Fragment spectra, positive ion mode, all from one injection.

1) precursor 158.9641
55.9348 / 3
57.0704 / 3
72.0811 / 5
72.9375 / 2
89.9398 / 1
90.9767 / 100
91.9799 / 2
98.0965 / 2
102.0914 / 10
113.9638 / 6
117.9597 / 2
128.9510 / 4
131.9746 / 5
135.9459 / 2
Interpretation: Likely inorganic or metal-containing ion. Retention 6.2 min.

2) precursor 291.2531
57.0703 / 18 [C4H9+]
71.0859 / 25 [C5H11+]
85.1013 / 13 [C6H13+]
89.0598 / 100
95.8700 / 6
133.0862 / 18
151.0967 / 31 [C6H15O4+]
155.8702 / 6
156.9487 / 8
187.9103 / 7
197.8434 / 7
257.0116 / 7
259.8326 / 7
277.8732 / 8
Interpretation: [M+H]+ of C16H34O4; a weak lead is 2-[2-(2-decoxyethoxy)ethoxy]ethanol, CCCCCCCCCCOCCOCCOCCO or something close to it. Likely class: Organooxygen compounds. Retention 6.4 min.
Possible structures for C16H34O4 [M+H]+ (probability): 2-[2-(2-decoxyethoxy)ethoxy]ethanol, CCCCCCCCCCOCCOCCOCCO: 0.43; none of these: 0.57

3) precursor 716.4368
87.0441 / 8 [C4H7O2+]
89.0598 / 67
91.8879 / 5
105.0700 / 100 [C8H9+]
106.0734 / 6
121.0650 / 20 [C8H9O+]
131.0858 / 7 [C10H11+]
133.0862 / 41
147.0807 / 16 [C10H11O+]
149.0963 / 5 [C10H13O+]
165.0908 / 4
177.1125 / 8
225.1272 / 21 [C16H17O+]
269.1538 / 8 [C18H21O2+]
Interpretation: Ion formula probably C40H62NO10+. Retention 6.6 min.

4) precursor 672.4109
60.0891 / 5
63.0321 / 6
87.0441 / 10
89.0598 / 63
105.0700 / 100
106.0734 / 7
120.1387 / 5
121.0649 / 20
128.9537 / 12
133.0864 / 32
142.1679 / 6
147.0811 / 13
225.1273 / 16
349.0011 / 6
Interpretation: By mass alone: 133.0864 C6H13O3+, 105.0700 C8H9+, 89.0598 C4H9O2+, 87.0441 C4H7O2+. No confident formula. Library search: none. Retention 6.6 min.

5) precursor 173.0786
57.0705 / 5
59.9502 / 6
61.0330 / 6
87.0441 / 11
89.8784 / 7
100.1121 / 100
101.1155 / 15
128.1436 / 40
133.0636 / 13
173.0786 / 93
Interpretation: Ion formula probably C6H14NaO4+. This ion alone may not settle the call. Some main peaks are unassigned, so the spectrum may be mixed. Retention 6.6 min.

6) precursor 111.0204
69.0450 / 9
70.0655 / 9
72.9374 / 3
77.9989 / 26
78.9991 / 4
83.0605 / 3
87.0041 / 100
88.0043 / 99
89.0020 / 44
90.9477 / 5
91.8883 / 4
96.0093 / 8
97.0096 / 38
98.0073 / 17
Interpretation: No confident formula. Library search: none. Retention 6.6 min.

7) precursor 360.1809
80.9482 / 3
90.9766 / 3
105.0336 / 34 [C7H5O+]
110.8794 / 2
123.0805 / 3
123.9315 / 2
151.9753 / 3
163.0754 / 100 [C10H11O2+]
164.0789 / 10
234.2362 / 3
332.8294 / 4
Interpretation: Tentatively Di(propylene glycol) dibenzoate, CC(COCC(C)OC(=O)c1ccccc1)OC(=O)c1ccccc1 (C20H22O5, [M+NH4]+). Likely class: Benzene and substituted derivatives. Retention 6.6 min.
Possible structures for C20H22O5 [M+NH4]+ (probability): Di(propylene glycol) dibenzoate, CC(COCC(C)OC(=O)c1ccccc1)OC(=O)c1ccccc1: 0.62; 2-(2-benzoyloxypropoxy)propyl benzoate, CC(COC(=O)c1ccccc1)OCC(C)OC(=O)c1ccccc1: 0.14; 2-(1-benzoyloxypropan-2-yloxy)propyl benzoate, CC(COC(=O)c1ccccc1)OC(C)COC(=O)c1ccccc1: 0.06; 3-(3-benzoyloxypropoxy)propyl benzoate, O=C(OCCCOCCCOC(=O)c1ccccc1)c1ccccc1: 0.04; none of these: 0.14

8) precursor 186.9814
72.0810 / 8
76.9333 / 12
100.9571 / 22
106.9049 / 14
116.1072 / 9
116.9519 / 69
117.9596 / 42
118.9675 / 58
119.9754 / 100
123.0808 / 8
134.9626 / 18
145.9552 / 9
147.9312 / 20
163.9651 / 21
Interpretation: Likely inorganic or metal-containing ion. Retention 6.6 min.

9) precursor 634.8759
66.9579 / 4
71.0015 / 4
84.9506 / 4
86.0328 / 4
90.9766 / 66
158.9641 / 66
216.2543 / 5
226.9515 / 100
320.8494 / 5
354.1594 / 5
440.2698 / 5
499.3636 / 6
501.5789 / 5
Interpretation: Likely inorganic or metal-containing ion. Retention 6.7 min.

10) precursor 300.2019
83.0856 / 9 [C6H11+]
89.0598 / 100 [C4H9O2+]
90.0631 / 9
95.0856 / 9 [C7H11+]
98.9262 / 8
121.1014 / 9 [C9H13+]
125.0964 / 9 [C8H13O+]
133.0863 / 56 [C6H13O3+]
185.8897 / 14
186.8873 / 8
186.9121 / 9
244.2019 / 10
247.2491 / 8
283.1753 / 33 [C12H27O7+ loss of NH3]
Interpretation: [M+NH4]+ of C12H26O7, probably Hexaethylene glycol, OCCOCCOCCOCCOCCOCCO. Retention 6.7 min.
Possible structures for C12H26O7 [M+NH4]+ (probability): Hexaethylene glycol, OCCOCCOCCOCCOCCOCCO: 0.76; none of these: 0.24

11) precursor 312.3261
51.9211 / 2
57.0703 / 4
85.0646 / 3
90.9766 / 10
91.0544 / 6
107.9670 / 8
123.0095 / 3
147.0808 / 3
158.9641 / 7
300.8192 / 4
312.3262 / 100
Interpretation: Ion formula probably C20H42NO+. A better scan would help confirm this. Retention 6.8 min.

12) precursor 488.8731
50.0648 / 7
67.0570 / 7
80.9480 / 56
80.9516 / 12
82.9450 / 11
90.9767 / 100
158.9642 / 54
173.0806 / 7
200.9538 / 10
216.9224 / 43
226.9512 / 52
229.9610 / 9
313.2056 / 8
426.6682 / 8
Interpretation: Likely inorganic or metal-containing ion. Retention 6.8 min.

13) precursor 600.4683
64.9778 / 2
87.0441 / 6 [C4H7O2+]
89.0597 / 100 [C4H9O2+]
90.0632 / 2
90.9766 / 1
133.0862 / 64 [C6H13O3+]
134.0896 / 3
177.1124 / 12 [C8H17O4+]
200.9525 / 2
220.0916 / 2
221.1382 / 2
415.2541 / 8 [C18H39O10+]
416.2578 / 2
461.0040 / 2
Interpretation: [M+NH4]+ of C30H62O10; probably Polidocanol, CCCCCCCCCCCCOCCOCCOCCOCCOCCOCCOCCOCCOCCO or a near isomer. Likely class: Organooxygen compounds. Retention 6.8 min.
Possible structures for C30H62O10 [M+NH4]+ (probability): Polidocanol, CCCCCCCCCCCCOCCOCCOCCOCCOCCOCCOCCOCCOCCO: 0.85; none of these: 0.15

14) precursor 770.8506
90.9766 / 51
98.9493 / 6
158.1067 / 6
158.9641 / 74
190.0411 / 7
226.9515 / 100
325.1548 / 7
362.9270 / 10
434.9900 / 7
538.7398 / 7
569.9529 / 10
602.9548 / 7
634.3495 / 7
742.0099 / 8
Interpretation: Likely salt cluster ion: C11H11O22Na12+. A better scan would help confirm this. Retention 6.9 min.

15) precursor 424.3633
57.0703 / 2
71.0858 / 1
87.0442 / 1
89.0598 / 100
90.0631 / 3
90.9767 / 1
133.0862 / 55
134.0895 / 4
151.0965 / 4
177.1123 / 6
195.1233 / 3
239.1490 / 47 [C10H23O6+]
240.1523 / 6
Interpretation: [M+NH4]+ of C22H46O6; probably Laureth-5, CCCCCCCCCCCCOCCOCCOCCOCCOCCO or a near isomer. Likely class: Organooxygen compounds. Retention 6.9 min.
Possible structures for C22H46O6 [M+NH4]+ (probability): Laureth-5, CCCCCCCCCCCCOCCOCCOCCOCCOCCO: 0.49; CCCCCCCCCCC(C)OCCOCCOCCOCCOCCO: 0.17; CCCCCCCCCC(CC)OCCOCCOCCOCCOCCO: 0.09; CCCCCCCC(CCCC)OCCOCCOCCOCCOCCO: 0.04; none of these: 0.21

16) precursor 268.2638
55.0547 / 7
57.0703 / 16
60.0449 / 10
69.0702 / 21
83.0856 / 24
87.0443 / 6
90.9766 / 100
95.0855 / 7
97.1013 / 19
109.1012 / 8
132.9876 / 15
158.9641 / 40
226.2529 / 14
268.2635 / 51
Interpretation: Ion formula probably C17H34NO+. Retention 7.0 min.

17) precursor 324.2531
55.0547 / 6 [C4H7+]
57.0703 / 16 [C4H9+]
69.0702 / 5 [C5H9+]
76.9425 / 5
80.9480 / 7
107.0492 / 100 [C7H7O+]
108.0526 / 8
123.0420 / 6
149.0599 / 38 [C9H9O2+]
150.0634 / 6
195.1020 / 55 [C11H15O3+]
198.8157 / 5
213.9167 / 6
251.1647 / 9 [C15H23O3+ loss of C4H11N]
Interpretation: Tentatively ethyl 3-(3,5-ditert-butyl-4-hydroxyphenyl)propanoate, CCOC(=O)CCc1cc(C(C)(C)C)c(O)c(C(C)(C)C)c1 (C19H30O3, [M+NH4]+). Retention 7.0 min.
Possible structures for C19H30O3 [M+NH4]+ (probability): ethyl 3-(3,5-ditert-butyl-4-hydroxyphenyl)propanoate, CCOC(=O)CCc1cc(C(C)(C)C)c(O)c(C(C)(C)C)c1: 0.64; ethyl 3-[3,5-di(butan-2-yl)-4-hydroxyphenyl]propanoate, CCOC(=O)CCc1cc(C(C)CC)c(O)c(C(C)CC)c1: 0.08; none of these: 0.28

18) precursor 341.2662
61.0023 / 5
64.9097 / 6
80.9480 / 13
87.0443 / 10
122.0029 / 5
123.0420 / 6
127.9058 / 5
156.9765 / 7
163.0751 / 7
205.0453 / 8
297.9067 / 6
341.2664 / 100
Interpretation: Ion formula probably C18H38NaO4+. This ion alone may not settle the call. Retention 7.1 min.

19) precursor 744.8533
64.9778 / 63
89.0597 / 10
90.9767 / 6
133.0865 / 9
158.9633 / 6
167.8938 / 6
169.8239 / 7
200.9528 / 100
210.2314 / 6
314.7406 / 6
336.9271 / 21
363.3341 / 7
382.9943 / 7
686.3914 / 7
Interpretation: By mass alone: 133.0865 C6H13O3+, 89.0597 C4H9O2+. No confident formula. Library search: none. Retention 7.1 min.

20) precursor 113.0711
54.0343 / 14 [C3H4N+ loss of C2H5NO]
56.0499 / 6 [C3H6N+ loss of C2H3NO]
70.0654 / 34 [C4H8N+ loss of HNCO]
71.0294 / 5
71.0607 / 11 [C3H7N2+ loss of C2H2O]
72.0811 / 9
83.0605 / 100 [C4H7N2+ loss of CH2O]
85.0761 / 6 [C4H9N2+ loss of CO]
89.0020 / 11
90.0008 / 6
95.0604 / 22 [C5H7N2+ loss of H2O]
96.0808 / 24
97.0761 / 10
113.0711 / 24 [C5H9N2O+ (precursor)]
Interpretation: Likely formula C5H8N2O ([M+H]+, ion C5H9N2O+). Retention 7.1 min.

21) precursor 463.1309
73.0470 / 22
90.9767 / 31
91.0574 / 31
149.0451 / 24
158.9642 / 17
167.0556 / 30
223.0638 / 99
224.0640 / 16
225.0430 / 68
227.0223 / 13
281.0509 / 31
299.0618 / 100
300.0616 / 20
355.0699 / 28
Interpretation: No confident formula. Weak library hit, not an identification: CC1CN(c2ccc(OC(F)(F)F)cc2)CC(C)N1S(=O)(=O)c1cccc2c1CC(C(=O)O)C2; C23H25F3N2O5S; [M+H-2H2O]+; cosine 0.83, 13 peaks. Retention 7.3 min.

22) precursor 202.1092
79.0293 / 11 [C4H3N2+]
95.0604 / 6 [C5H7N2+]
120.0558 / 21 [C6H6N3+ loss of C4H6N2]
122.0713 / 6 [C6H8N3+ loss of C4H4N2]
128.1437 / 100
129.1471 / 8
134.0716 / 8 [C7H8N3+ loss of C3H4N2]
136.0874 / 9 [C7H10N3+ loss of C3H2N2]
161.0822 / 96 [C8H9N4+ loss of C2H3N]
162.9071 / 10
163.0978 / 9 [C8H11N4+ loss of C2HN]
175.0986 / 6 [C9H11N4+ loss of HCN]
179.0929 / 17
202.1093 / 28 [C10H12N5+ (precursor)]
Interpretation: Ion formula C10H12N5+; adduct and structure open. Retention 7.4 min.

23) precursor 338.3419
57.0703 / 51 [C4H9+]
67.0546 / 27 [C5H7+]
69.0702 / 67 [C5H9+]
71.0858 / 35 [C5H11+]
81.0700 / 51 [C6H9+]
83.0856 / 76 [C6H11+]
95.0856 / 58 [C7H11+]
97.1012 / 59 [C7H13+]
109.1013 / 35 [C8H13+]
121.1014 / 24 [C9H13+]
135.1170 / 26 [C10H15+]
303.3043 / 31 [C22H39+ loss of H2O + NH3]
321.3155 / 41 [C22H41O+ loss of NH3]
338.3416 / 100 [C22H44NO+ (precursor)]
Interpretation: Likely formula C22H43NO ([M+H]+, ion C22H44NO+). Likely class: Fatty Acyls. Retention 7.4 min.

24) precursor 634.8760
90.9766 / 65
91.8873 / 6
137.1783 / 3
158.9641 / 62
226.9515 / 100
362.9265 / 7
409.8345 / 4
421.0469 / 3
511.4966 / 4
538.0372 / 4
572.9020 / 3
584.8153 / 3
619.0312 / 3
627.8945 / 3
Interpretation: Likely inorganic or metal-containing ion. Retention 7.5 min.

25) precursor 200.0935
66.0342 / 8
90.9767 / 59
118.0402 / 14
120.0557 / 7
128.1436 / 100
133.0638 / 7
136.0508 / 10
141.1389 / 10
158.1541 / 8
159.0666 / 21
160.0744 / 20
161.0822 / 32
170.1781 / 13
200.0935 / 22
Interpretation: Ion formula probably C10H10N5+. This spectrum alone may not be enough to confirm it. Some main peaks are unassigned, so the spectrum may be mixed. Retention 7.5 min.

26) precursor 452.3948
57.0703 / 3
71.0858 / 2
89.0597 / 100
90.0631 / 4
107.0703 / 2
133.0862 / 73
134.0896 / 3
151.0965 / 6 [C6H15O4+]
177.1124 / 8
178.1150 / 1
195.1233 / 5 [C8H19O5+]
239.1489 / 76 [C10H23O6+]
240.1411 / 1
240.1520 / 8
Interpretation: [M+NH4]+ of C24H50O6; probably CCCCCCCCCCCCCCOCCOCCOCCOCCOCCO or a near isomer. Likely class: Organooxygen compounds. Retention 7.5 min.
Possible structures for C24H50O6 [M+NH4]+ (probability): CCCCCCCCCCCCCCOCCOCCOCCOCCOCCO: 0.75; none of these: 0.25

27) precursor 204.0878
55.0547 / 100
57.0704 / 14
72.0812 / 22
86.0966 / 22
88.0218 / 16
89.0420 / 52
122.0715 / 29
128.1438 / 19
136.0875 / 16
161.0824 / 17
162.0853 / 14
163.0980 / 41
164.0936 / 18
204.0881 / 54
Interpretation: Ion formula C9H18NS2+; adduct and structure open. A better scan would help confirm this. Retention 7.6 min.

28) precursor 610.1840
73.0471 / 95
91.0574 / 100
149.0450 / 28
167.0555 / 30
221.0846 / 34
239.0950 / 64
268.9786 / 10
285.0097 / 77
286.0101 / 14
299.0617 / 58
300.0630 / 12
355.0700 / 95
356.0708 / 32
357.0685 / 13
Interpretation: Likely siloxane background ion. Retention 7.6 min.

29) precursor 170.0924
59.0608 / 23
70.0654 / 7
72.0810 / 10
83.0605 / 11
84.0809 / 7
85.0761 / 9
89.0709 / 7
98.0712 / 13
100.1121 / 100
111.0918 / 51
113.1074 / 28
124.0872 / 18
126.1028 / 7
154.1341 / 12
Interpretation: Likely formula C7H11N3O2 ([M+H]+, ion C7H12N3O2+). Some main peaks are unassigned, so the spectrum may be mixed. Retention 7.7 min.

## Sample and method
Acquired on: Q Exactive
Study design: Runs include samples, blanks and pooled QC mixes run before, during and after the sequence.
Title: Laboratory UC Berkeley Metabolomics
Keywords: metabolomics, LC/MS
MassIVE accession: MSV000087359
